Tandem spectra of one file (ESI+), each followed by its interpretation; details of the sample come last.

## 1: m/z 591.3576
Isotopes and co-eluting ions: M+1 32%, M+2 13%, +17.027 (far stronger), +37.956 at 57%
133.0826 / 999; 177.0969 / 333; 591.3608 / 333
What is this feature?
Ion formula probably C26H55O14+. Another ion of the same compound would help confirm this. Some main peaks are unassigned, so the spectrum may be mixed. RT 2.1 min.

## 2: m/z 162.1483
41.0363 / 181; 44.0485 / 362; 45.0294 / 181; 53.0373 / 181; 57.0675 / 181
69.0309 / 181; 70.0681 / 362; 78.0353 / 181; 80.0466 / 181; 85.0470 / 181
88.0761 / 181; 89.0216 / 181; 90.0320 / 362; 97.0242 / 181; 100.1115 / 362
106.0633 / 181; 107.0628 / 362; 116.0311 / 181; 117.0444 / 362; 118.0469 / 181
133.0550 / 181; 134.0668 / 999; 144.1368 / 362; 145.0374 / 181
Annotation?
Ion formula probably C8H20NO2+. A better scan would help confirm this. Some main peaks are unassigned, so the spectrum may be mixed. The spectrum may be mixed. RT 2.1 min.

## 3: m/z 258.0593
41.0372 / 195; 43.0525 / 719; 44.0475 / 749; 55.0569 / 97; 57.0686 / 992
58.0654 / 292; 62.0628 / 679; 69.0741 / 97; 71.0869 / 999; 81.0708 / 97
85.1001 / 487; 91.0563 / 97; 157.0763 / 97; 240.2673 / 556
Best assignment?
Fragments with one fitting formula: 58.0654 C3H8N+, 57.0686 C4H9+, 41.0372 C3H5+. The spectrum may be mixed. RT 2.1 min.

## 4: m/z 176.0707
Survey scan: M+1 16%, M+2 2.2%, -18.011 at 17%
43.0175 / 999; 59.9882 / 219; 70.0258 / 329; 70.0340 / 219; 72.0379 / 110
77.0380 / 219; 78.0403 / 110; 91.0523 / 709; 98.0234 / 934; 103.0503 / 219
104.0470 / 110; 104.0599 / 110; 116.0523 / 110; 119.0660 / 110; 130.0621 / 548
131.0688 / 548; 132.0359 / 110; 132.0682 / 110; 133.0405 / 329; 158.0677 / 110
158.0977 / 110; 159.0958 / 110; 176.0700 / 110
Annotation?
Ion formula probably C10H10NO2+. A better scan would help confirm this. Some main peaks are unassigned, so the spectrum may be mixed. RT 2.1 min.

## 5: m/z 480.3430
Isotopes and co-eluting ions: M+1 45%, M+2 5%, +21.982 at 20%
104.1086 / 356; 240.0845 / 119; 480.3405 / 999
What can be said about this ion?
Ion formula probably C24H51NO6P+. A better scan would help confirm this. RT 2.1 min.

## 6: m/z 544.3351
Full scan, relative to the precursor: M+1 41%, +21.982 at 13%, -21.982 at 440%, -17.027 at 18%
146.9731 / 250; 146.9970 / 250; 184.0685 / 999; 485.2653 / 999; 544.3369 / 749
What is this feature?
Ion formula probably C28H51NO7P+. A better scan would help confirm this. RT 2.1 min.

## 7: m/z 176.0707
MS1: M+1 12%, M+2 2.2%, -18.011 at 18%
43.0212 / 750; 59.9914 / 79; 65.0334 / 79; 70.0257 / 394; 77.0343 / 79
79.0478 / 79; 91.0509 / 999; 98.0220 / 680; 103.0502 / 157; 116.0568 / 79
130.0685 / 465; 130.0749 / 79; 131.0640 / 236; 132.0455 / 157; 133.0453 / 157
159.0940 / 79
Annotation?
Ion formula probably C10H10NO2+. A better scan would help confirm this. Some main peaks are unassigned, so the spectrum may be mixed. RT 2.2 min.

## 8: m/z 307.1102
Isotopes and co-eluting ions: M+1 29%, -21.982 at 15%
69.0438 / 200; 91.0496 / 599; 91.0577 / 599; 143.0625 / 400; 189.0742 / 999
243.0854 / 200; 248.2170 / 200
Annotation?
Ranked ion formulas (unconfirmed): C15H19N2O3S+, score 0.55. The first would be C15H18N2O3S as [M+H]+. Under C15H19N2O3S+: main product ions: 189.0742 C12H13S+, 143.0625 C6H11N2S+, 91.0577 C4H11S+, 91.0496 C2H7N2O2+, 69.0438 C3H5N2+. RT 2.2 min.

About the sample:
Sample origin: Homo sapiens
MS platform: ABI Sciex 6600 TripleTOF
Sample metadata: material: Cultured cells; genotype: circLARP2 knockout; strain: PLC/PRF/5 (PLC) hepatocellular carcinoma cell line; chromatography: HILIC; ACQUITY UPLC BEH Amide (100 x 2.1mm,1.7um)
Project: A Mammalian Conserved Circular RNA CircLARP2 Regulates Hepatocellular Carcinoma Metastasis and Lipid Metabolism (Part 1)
